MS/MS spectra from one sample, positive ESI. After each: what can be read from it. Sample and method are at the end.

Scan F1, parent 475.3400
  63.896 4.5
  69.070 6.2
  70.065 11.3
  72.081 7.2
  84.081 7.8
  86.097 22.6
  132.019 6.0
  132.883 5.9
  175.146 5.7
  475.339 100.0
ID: Small ions: 86.097 C5H12N+, 84.081 C5H10N+, 72.081 C4H10N+, 70.065 C4H8N+, 69.070 C5H9+. Possible markers: 86.097 (leucine or isoleucine immonium), 84.081 (lysine or pipecolate immonium), 70.065 (proline immonium). No formula scored well. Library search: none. tR 4.0 min.

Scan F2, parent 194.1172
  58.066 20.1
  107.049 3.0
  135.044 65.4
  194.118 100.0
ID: Tentatively (4-carboxyphenyl)methyl-trimethylazanium, C[N+](C)(C)Cc1ccc(C(=O)O)cc1 (C11H16NO2, [M]+). Confidence 0.58. tR 4.0 min.
Peak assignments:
  58.066 C3H8N+
  107.049 C7H7O+ loss of C4H9NO
  135.044 C8H7O2+ loss of C3H9N
  194.118 C11H16NO2+ (precursor)
Chance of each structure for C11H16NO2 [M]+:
  (4-carboxyphenyl)methyl-trimethylazanium, C[N+](C)(C)Cc1ccc(C(=O)O)cc1 0.58
  (3-carboxyphenyl)methyl-trimethylazanium, C[N+](C)(C)Cc1cccc(C(=O)O)c1 0.06
  none of these 0.36

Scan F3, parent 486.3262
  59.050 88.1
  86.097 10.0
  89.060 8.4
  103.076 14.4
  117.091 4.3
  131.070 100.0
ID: Small ions: 131.070 C6H11O3+, 103.076 C5H11O2+, 89.060 C4H9O2+, 86.097 C5H12N+, 59.050 C3H7O+. Ranked ion formulas (unconfirmed): C22H48NO10+ (score 0.35, explains 88%); C26H48NO5S+ (score 0.09, explains 88%). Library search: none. tR 4.0 min.

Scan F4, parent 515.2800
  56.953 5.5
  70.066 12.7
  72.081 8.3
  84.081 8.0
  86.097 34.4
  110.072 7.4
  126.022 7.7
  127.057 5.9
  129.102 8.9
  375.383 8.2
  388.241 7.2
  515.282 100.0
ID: Small ions: 86.097 C5H12N+, 84.081 C5H10N+, 72.081 C4H10N+, 70.066 C4H8N+. Possible markers: 86.097 (leucine or isoleucine immonium), 84.081 (lysine or pipecolate immonium), 70.066 (proline immonium). No formula scored well. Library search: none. tR 4.0 min.

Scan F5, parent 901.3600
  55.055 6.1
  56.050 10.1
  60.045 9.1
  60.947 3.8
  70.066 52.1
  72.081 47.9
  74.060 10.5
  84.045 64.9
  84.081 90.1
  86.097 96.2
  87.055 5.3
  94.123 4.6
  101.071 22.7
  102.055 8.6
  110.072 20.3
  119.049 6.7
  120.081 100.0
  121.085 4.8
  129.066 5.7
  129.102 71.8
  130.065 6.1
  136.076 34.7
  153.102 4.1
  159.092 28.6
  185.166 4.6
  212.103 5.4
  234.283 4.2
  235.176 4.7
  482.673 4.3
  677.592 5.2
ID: Small ions: 159.092 C10H11N2+, 136.076 C8H10NO+, 130.065 C9H8N+, 129.102 C6H13N2O+, 129.066 C5H9N2O2+, 120.081 C8H10N+, 110.072 C5H8N3+, 102.055 C4H8NO2+, 101.071 C4H9N2O+, 87.055 C3H7N2O+, 86.097 C5H12N+, 84.081 C5H10N+, 84.045 C4H6NO+, 74.060 C3H8NO+, 72.081 C4H10N+, 70.066 C4H8N+, 60.045 C2H6NO+, 56.050 C3H6N+, 55.055 C4H7+. Possible markers: 159.092 (tryptophan immonium), 136.076 (tyrosine immonium), 120.081 (phenylalanine immonium). No formula scored well. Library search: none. tR 4.1 min.

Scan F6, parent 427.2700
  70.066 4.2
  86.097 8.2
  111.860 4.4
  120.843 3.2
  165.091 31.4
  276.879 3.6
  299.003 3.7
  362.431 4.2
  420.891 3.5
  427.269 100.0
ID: Best ion formula, uncertain: C24H35N4O3+. This ion alone may not settle the call. Confidence 0.66. tR 4.1 min.
Peak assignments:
  70.066 C4H8N+
  86.097 C5H12N+
  165.091 C10H13O2+
  427.269 C24H35N4O3+ (precursor)

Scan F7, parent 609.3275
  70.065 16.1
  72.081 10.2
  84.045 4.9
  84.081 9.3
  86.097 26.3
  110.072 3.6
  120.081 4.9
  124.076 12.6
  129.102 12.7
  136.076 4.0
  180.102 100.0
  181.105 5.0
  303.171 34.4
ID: Best ion formula, uncertain: C33H45N4O7+. Confidence 0.52. tR 4.1 min.
Peak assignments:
  70.065 C4H8N+
  72.081 C4H10N+
  84.045 C4H6NO+
  84.081 C5H10N+
  86.097 C5H12N+
  120.081 C8H10N+
  124.076 C7H10NO+
  129.102 C6H13N2O+
  136.076 C8H10NO+
  180.102 C10H14NO2+
  303.171 C17H23N2O3+

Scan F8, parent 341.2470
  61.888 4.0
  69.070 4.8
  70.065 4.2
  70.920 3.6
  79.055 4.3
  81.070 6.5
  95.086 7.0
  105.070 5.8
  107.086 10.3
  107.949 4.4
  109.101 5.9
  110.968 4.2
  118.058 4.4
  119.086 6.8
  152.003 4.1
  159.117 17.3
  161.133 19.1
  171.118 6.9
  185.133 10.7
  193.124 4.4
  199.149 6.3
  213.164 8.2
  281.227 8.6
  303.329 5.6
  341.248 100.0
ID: Precursor loses C2H4O2 to 281.227. Small ions: 171.118 C13H15+, 161.133 C12H17+, 159.117 C12H15+, 119.086 C9H11+, 109.101 C8H13+, 107.086 C8H11+, 105.070 C8H9+, 95.086 C7H11+, 81.070 C6H9+, 79.055 C6H7+, 70.065 C4H8N+, 69.070 C5H9+. Possible markers: 70.065 (proline immonium). No formula scored well. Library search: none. tR 4.1 min.

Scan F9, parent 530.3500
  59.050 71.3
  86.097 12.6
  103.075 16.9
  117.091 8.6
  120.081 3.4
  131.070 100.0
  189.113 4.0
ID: Ranked ion formulas (unconfirmed): C28H52NO6S+ (score 0.74, explains 86%); C31H48NO6+ (score 0.13, explains 82%). If right, neutral C28H51NO6S, [M+H]+. Under C28H52NO6S+: peaks explained: 189.113 C9H17O4+, 131.070 C6H11O3+, 117.091 C6H13O2+, 103.075 C5H11O2+, 86.097 C5H12N+, 59.050 C3H7O+. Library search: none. tR 4.1 min.

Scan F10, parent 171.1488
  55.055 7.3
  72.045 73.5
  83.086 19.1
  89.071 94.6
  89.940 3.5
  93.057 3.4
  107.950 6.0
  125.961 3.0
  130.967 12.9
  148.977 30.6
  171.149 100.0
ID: Likely formula C9H18N2O ([M+H]+, ion C9H19N2O+). Confidence 0.88. tR 4.1 min.
Peak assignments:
  55.055 C4H7+
  72.045 C3H6NO+ loss of C6H13N
  83.086 C6H11+ loss of C3H8N2O
  89.071 C3H9N2O+ loss of C6H10
  171.149 C9H19N2O+ (precursor)
Chance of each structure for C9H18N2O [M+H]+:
  3-Cyclohexyl-1,1-dimethylurea, CN(C)C(=O)NC1CCCCC1 0.28
  none of these 0.72

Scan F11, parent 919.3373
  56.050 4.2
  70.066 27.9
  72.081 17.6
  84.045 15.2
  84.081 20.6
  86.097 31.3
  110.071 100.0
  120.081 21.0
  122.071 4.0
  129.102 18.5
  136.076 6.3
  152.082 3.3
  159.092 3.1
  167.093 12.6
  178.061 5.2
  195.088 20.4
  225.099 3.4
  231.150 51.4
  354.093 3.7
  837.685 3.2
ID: Small ions: 167.093 C7H11N4O+, 136.076 C8H10NO+, 129.102 C6H13N2O+, 120.081 C8H10N+, 110.071 C5H8N3+, 86.097 C5H12N+, 84.081 C5H10N+, 84.045 C4H6NO+, 72.081 C4H10N+, 70.066 C4H8N+. Possible markers: 120.081 (phenylalanine immonium), 110.071 (histidine immonium), 86.097 (leucine or isoleucine immonium). No formula scored well. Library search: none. tR 4.1 min.

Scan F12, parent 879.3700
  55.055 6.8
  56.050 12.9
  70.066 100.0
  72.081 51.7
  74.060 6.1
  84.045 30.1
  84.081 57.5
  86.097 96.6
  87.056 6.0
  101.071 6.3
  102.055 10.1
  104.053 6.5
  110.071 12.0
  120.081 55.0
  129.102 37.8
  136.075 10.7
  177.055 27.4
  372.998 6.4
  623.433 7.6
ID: Small ions: 120.081 C8H10N+, 110.071 C5H8N3+, 102.055 C4H8NO2+, 101.071 C4H9N2O+, 87.056 C3H7N2O+, 86.097 C5H12N+, 84.081 C5H10N+, 84.045 C4H6NO+, 74.060 C3H8NO+, 72.081 C4H10N+, 70.066 C4H8N+, 56.050 C3H6N+, 55.055 C4H7+. Possible markers: 120.081 (phenylalanine immonium), 86.097 (leucine or isoleucine immonium), 84.081 (lysine or pipecolate immonium). No formula scored well. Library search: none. tR 4.2 min.

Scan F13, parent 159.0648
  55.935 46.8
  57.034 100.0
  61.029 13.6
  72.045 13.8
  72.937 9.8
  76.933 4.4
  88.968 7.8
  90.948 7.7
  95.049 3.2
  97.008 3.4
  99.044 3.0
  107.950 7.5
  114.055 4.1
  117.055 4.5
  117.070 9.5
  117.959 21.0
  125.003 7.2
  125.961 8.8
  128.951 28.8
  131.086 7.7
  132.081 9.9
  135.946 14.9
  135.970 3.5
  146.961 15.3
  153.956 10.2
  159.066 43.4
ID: Best ion formula, uncertain: C7H11O4+. tR 4.2 min.

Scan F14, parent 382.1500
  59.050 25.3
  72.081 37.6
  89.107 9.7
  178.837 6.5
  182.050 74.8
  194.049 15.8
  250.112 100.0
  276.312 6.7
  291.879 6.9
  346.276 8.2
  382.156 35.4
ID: Small ions: 89.107 C4H13N2+, 72.081 C4H10N+, 59.050 C3H7O+. No formula scored well. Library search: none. tR 4.2 min.

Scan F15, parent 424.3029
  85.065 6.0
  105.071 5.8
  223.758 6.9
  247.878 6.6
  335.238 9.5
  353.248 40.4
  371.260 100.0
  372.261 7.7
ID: Tentatively 7-Ketodeoxycholic acid, CC(CCC(=O)O)C1CCC2C3C(=O)CC4CC(O)CCC4(C)C3CC(O)C12C or a related isomer (C24H38O5, [M+NH4]+). Confidence 0.57. tR 4.2 min.
Peak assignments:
  85.065 C5H9O+
  335.238 C24H31O+ loss of H11NO4
  353.248 C24H33O2+ loss of H9NO3
  371.260 C24H35O3+ loss of 2 H2O + NH3
Chance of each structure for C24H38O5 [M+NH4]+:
  7-Ketodeoxycholic acid, CC(CCC(=O)O)C1CCC2C3C(=O)CC4CC(O)CCC4(C)C3CC(O)C12C 0.28
  CC(CCC(=O)O)C1CCC2C3C(=O)C(O)C4CC(O)CCC4(C)C3CCC12C 0.03
  none of these 0.69

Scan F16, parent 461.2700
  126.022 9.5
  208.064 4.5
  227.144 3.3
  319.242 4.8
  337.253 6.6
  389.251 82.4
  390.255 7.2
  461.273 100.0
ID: Best ion formula, uncertain: C21H42NaO9+. This scan alone may not settle the call. Confidence 0.72. tR 4.2 min.
Peak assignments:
  389.251 C18H38NaO7+ loss of C3H4O2
  461.273 C21H42NaO9+ (precursor)
Chance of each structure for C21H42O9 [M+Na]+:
  CCCCCCOCCOCCOCCOCCOCCOCCOCCC(=O)O 0.24
  CC(O)COC(C)COC(C)COC(C)COC(C)COC(C)COCCC(=O)O 0.11
  none of these 0.65

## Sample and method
Source: Mus musculus
Mass spectrometer: Q Exactive
Preparation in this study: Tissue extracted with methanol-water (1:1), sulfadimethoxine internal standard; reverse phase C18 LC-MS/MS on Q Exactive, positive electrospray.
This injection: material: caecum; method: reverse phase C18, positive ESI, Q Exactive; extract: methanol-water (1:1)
Dataset: ABX 3D Mouse Plates 1-16
